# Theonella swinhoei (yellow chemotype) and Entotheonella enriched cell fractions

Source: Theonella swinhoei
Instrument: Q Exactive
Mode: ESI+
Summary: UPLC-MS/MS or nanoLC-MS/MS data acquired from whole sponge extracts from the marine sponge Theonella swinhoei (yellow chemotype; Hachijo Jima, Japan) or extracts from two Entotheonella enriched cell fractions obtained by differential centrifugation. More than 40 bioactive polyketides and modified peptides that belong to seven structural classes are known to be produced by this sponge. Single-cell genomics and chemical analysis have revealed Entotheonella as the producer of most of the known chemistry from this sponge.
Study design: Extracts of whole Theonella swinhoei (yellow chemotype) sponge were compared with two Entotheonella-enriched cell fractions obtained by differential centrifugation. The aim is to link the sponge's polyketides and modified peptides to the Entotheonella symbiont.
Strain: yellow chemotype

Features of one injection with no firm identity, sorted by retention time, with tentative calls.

{"title": "F1", "precursor": 280.2641, "rt_seconds": 1127, "mz": [55.0551, 57.0708, 67.0550, 69.0707, 71.0863, 81.0705, 83.0862, 93.0705, 95.0861, 97.0654, 97.1017, 100.0762, 107.0860, 109.1016, 111.0808, 111.1172, 114.0917, 119.0859, 121.1015, 123.1171, 125.0964, 128.1072, 133.1014, 135.1169, 137.1325, 147.1169, 149.1326, 151.1481, 161.1325, 163.1482, 165.1638, 175.1482, 189.1638, 245.2264, 263.2368, 264.2401], "intensity": [212, 176, 379, 712, 118, 867, 738, 202, 1000, 145, 569, 198, 216, 782, 168, 188, 221, 158, 289, 439, 133, 175, 250, 262, 203, 239, 237, 137, 192, 201, 119, 179, 114, 348, 414, 101], "annotation": ["C4H7+", "C4H9+", "C5H7+", "C5H9+", "C5H11+", "C6H9+", "C6H11+", "C7H9+", "C7H11+", "C6H9O+", "C7H13+", "C5H10NO+", "C8H11+", "C8H13+", "C7H11O+", "C8H15+", "C6H12NO+", "C9H11+", "C9H13+", "C9H15+", "C8H13O+", "C7H14NO+", "", "C10H15+", "C10H17+", "C11H15+", "C11H17+", "C11H19+", "", "C12H19+", "C12H21+", "", "", "C18H29+", "C18H31O+", ""]}
Result: A weak lead: FA 18:2 amide, C18H33NO, [M+H]+.

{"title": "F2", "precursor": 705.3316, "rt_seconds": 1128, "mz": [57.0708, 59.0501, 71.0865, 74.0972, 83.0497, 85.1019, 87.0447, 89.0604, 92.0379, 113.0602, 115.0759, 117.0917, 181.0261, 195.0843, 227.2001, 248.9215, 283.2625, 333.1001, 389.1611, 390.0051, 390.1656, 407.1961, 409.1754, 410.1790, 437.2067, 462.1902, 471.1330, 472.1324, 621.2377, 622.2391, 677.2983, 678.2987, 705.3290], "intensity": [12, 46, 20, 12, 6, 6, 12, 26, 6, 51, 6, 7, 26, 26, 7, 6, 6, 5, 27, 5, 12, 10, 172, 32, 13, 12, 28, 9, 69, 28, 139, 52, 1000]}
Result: Low-mass fragments fit 113.0602 C6H9O2+, 89.0604 C4H9O2+, 87.0447 C4H7O2+, 74.0972 C4H12N+, 71.0865 C5H11+, 59.0501 C3H7O+, 57.0708 C4H9+. No confident formula. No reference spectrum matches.

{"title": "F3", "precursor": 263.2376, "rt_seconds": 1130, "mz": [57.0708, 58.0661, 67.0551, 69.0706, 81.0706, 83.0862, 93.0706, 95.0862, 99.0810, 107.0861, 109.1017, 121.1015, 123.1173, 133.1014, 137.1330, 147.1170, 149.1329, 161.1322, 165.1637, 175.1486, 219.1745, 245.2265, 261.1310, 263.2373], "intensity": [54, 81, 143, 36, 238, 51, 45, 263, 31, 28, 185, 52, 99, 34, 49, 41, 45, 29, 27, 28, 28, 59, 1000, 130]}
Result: Tentative composition C18H31O+. This scan alone may not settle the call.

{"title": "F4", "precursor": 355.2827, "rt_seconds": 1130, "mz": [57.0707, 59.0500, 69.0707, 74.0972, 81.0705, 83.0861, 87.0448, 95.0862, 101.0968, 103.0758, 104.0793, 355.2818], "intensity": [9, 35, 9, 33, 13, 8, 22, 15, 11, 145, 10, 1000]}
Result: Low-mass fragments fit 103.0758 C5H11O2+, 101.0968 C6H13O+, 95.0862 C7H11+, 87.0448 C4H7O2+, 83.0861 C6H11+, 81.0705 C6H9+, 74.0972 C4H12N+, 69.0707 C5H9+, 59.0500 C3H7O+, 57.0707 C4H9+. No confident formula. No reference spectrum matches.

{"title": "F5", "precursor": 280.2643, "rt_seconds": 1132, "mz": [55.0551, 57.0708, 67.0550, 69.0707, 71.0864, 81.0705, 83.0862, 93.0705, 95.0861, 97.0653, 97.1017, 100.0762, 105.0704, 107.0859, 109.1016, 111.0809, 111.1172, 114.0917, 119.0859, 121.1015, 123.1171, 125.0963, 128.1073, 133.1014, 135.1171, 137.1326, 147.1169, 149.1326, 151.1483, 161.1325, 163.1482, 165.1640, 175.1483, 242.2479, 245.2264, 263.2367], "intensity": [241, 224, 417, 791, 146, 848, 732, 200, 1000, 158, 610, 202, 107, 218, 755, 163, 204, 217, 156, 301, 404, 128, 160, 266, 284, 197, 240, 247, 126, 228, 184, 122, 148, 372, 336, 446], "annotation": ["C4H7+", "C4H9+", "C5H7+", "C5H9+", "C5H11+", "C6H9+", "C6H11+", "C7H9+", "C7H11+", "C6H9O+", "C7H13+", "C5H10NO+", "C8H9+", "C8H11+", "C8H13+", "C7H11O+", "C8H15+", "C6H12NO+", "C9H11+", "C9H13+", "C9H15+", "C8H13O+", "C7H14NO+", "", "C10H15+", "C10H17+", "C11H15+", "C11H17+", "C11H19+", "", "C12H19+", "C12H21+", "", "C15H32NO+", "C18H29+", "C18H31O+"]}
Result: A weak lead: FA 18:2 amide, C18H33NO, [M+H]+.

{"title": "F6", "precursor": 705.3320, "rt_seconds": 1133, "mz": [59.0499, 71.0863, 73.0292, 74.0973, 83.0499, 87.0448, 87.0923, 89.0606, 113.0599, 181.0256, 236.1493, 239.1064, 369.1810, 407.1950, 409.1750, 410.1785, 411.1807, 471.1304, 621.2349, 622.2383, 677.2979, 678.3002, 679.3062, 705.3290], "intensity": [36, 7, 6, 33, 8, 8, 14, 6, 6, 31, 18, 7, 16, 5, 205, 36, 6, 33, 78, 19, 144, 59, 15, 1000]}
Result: Low-mass fragments fit 87.0923 C4H11N2+, 74.0973 C4H12N+, 59.0499 C3H7O+. No confident formula. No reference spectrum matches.

{"title": "F7", "precursor": 280.2643, "rt_seconds": 1134, "mz": [55.0551, 57.0708, 67.0550, 69.0707, 71.0863, 81.0705, 83.0862, 93.0705, 95.0861, 97.0653, 97.1017, 100.0762, 107.0860, 109.1016, 111.0808, 111.1172, 114.0918, 119.0859, 121.1015, 123.1171, 125.0963, 128.1073, 133.1014, 135.1170, 137.1326, 142.1227, 147.1169, 149.1326, 151.1482, 161.1326, 163.1482, 175.1482, 189.1638, 245.2264, 263.2369, 264.2401], "intensity": [243, 227, 360, 716, 124, 847, 759, 173, 1000, 141, 589, 204, 247, 768, 148, 192, 211, 155, 327, 444, 153, 179, 255, 295, 215, 113, 244, 255, 129, 208, 206, 155, 110, 363, 502, 109], "annotation": ["C4H7+", "C4H9+", "C5H7+", "C5H9+", "C5H11+", "C6H9+", "C6H11+", "C7H9+", "C7H11+", "C6H9O+", "C7H13+", "C5H10NO+", "C8H11+", "C8H13+", "C7H11O+", "C8H15+", "C6H12NO+", "C9H11+", "C9H13+", "C9H15+", "C8H13O+", "C7H14NO+", "", "C10H15+", "C10H17+", "C8H16NO+", "C11H15+", "C11H17+", "C11H19+", "", "C12H19+", "", "", "C18H29+", "C18H31O+", ""]}
Result: A weak lead: FA 18:2 amide, C18H33NO, [M+H]+.

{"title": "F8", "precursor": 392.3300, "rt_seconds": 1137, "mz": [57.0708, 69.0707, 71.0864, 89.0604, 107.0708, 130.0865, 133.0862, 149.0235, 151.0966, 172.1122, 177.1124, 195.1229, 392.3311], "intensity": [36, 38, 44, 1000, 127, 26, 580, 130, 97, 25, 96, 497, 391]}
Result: Low-mass fragments fit 107.0708 C4H11O3+, 89.0604 C4H9O2+. No confident formula. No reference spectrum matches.

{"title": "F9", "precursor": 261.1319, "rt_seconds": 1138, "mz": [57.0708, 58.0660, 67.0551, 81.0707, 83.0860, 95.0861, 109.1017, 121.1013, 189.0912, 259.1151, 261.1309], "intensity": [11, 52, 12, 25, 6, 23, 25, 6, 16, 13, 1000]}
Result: Low-mass fragments fit 121.1013 C9H13+, 109.1017 C8H13+, 95.0861 C7H11+, 83.0860 C6H11+, 81.0707 C6H9+, 67.0551 C5H7+, 58.0660 C3H8N+, 57.0708 C4H9+. No confident formula. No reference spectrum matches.

{"title": "F10", "precursor": 280.2646, "rt_seconds": 1140, "mz": [55.0551, 57.0708, 67.0550, 69.0707, 71.0863, 81.0706, 83.0862, 89.0604, 93.0705, 95.0861, 97.0654, 97.1017, 100.0762, 107.0861, 109.1016, 111.0807, 111.1173, 114.0918, 119.0859, 121.1015, 123.1172, 125.0965, 128.1074, 133.1015, 135.1170, 137.1326, 139.1118, 147.1170, 149.1327, 151.1482, 161.1328, 163.1483, 175.1479, 245.2267, 263.2369, 264.2409], "intensity": [241, 211, 400, 842, 152, 920, 828, 129, 209, 1000, 190, 691, 213, 267, 812, 158, 243, 200, 129, 355, 439, 142, 139, 212, 329, 178, 134, 202, 280, 115, 189, 227, 136, 303, 469, 112], "annotation": ["C4H7+", "C4H9+", "C5H7+", "C5H9+", "C5H11+", "C6H9+", "C6H11+", "", "C7H9+", "C7H11+", "C6H9O+", "C7H13+", "C5H10NO+", "C8H11+", "C8H13+", "C7H11O+", "C8H15+", "C6H12NO+", "C9H11+", "C9H13+", "C9H15+", "C8H13O+", "C7H14NO+", "", "C10H15+", "C10H17+", "C9H15O+", "C11H15+", "C11H17+", "C11H19+", "", "C12H19+", "", "C18H29+", "C18H31O+", ""]}
Result: A weak lead: FA 18:2 amide, C18H33NO, [M+H]+.

{"title": "F11", "precursor": 280.2646, "rt_seconds": 1141, "mz": [55.0551, 57.0708, 67.0550, 69.0707, 71.0864, 81.0706, 83.0862, 93.0705, 95.0862, 97.0654, 97.1018, 100.0763, 107.0860, 109.1017, 111.0808, 111.1173, 114.0918, 119.0859, 121.1015, 123.1172, 125.0965, 128.1074, 133.1014, 135.1170, 137.1327, 139.1119, 147.1169, 149.1326, 151.1482, 161.1326, 163.1482, 175.1485, 189.1640, 245.2265, 263.2369, 264.2402], "intensity": [212, 230, 357, 811, 141, 905, 777, 205, 1000, 168, 653, 212, 223, 857, 134, 204, 233, 130, 322, 453, 150, 152, 204, 312, 209, 119, 210, 308, 126, 166, 244, 170, 123, 271, 551, 114], "annotation": ["C4H7+", "C4H9+", "C5H7+", "C5H9+", "C5H11+", "C6H9+", "C6H11+", "C7H9+", "C7H11+", "C6H9O+", "C7H13+", "C5H10NO+", "C8H11+", "C8H13+", "C7H11O+", "C8H15+", "C6H12NO+", "C9H11+", "C9H13+", "C9H15+", "C8H13O+", "C7H14NO+", "", "C10H15+", "C10H17+", "C9H15O+", "C11H15+", "C11H17+", "C11H19+", "", "C12H19+", "", "", "C18H29+", "C18H31O+", ""]}
Result: A weak lead: FA 18:2 amide, C18H33NO, [M+H]+.

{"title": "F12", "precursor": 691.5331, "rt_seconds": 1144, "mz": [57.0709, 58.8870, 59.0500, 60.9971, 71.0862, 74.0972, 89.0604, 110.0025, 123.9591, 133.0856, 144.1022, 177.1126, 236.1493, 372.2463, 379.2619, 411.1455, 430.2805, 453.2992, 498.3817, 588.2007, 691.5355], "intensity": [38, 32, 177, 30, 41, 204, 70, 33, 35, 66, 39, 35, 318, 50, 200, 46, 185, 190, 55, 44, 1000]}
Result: Low-mass fragments fit 89.0604 C4H9O2+, 74.0972 C4H12N+, 71.0862 C5H11+, 59.0500 C3H7O+, 57.0709 C4H9+. No confident formula. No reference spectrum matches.

{"title": "F13", "precursor": 256.2645, "rt_seconds": 1144, "mz": [57.0708, 71.0863, 74.0972, 75.1005, 85.1019, 89.0603, 256.2635], "intensity": [12, 8, 138, 6, 6, 7, 1000], "annotation": ["C4H9+", "C5H11+", "C4H12N+", "", "C6H13+", "", "precursor"]}
Result: [M+H]+ of C16H33NO; a weak lead is N,N-Diethyldodecanamide, CCCCCCCCCCCC(=O)N(CC)CC or something close to it. Likely class: Fatty Acyls.
Structure candidates for C16H33NO [M+H]+, most likely first: N,N-Diethyldodecanamide, CCCCCCCCCCCC(=O)N(CC)CC: 51% | something else: 49%

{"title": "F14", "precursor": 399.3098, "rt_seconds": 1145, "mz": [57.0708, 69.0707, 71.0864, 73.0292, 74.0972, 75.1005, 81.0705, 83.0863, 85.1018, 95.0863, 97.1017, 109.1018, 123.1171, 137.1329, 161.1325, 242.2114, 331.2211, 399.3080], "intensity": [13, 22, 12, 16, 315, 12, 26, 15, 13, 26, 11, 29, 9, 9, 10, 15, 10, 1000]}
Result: The ion is C21H44NaO5+. Another ion of the same compound would help confirm this.

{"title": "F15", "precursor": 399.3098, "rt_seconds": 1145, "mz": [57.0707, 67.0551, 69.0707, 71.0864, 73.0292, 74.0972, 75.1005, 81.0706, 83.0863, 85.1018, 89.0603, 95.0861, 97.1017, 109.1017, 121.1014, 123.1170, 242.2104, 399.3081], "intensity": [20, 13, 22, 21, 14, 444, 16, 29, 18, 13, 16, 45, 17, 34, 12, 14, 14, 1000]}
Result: The ion is C21H44NaO5+. Another ion of the same compound would help confirm this.

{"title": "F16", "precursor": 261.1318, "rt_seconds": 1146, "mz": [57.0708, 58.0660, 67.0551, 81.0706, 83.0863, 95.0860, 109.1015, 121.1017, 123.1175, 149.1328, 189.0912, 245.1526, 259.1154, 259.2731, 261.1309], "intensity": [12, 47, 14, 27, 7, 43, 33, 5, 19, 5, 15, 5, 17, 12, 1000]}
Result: Low-mass fragments fit 149.1328 C11H17+, 123.1175 C9H15+, 121.1017 C9H13+, 109.1015 C8H13+, 95.0860 C7H11+, 83.0863 C6H11+, 81.0706 C6H9+, 67.0551 C5H7+, 58.0660 C3H8N+, 57.0708 C4H9+. No confident formula. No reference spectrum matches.
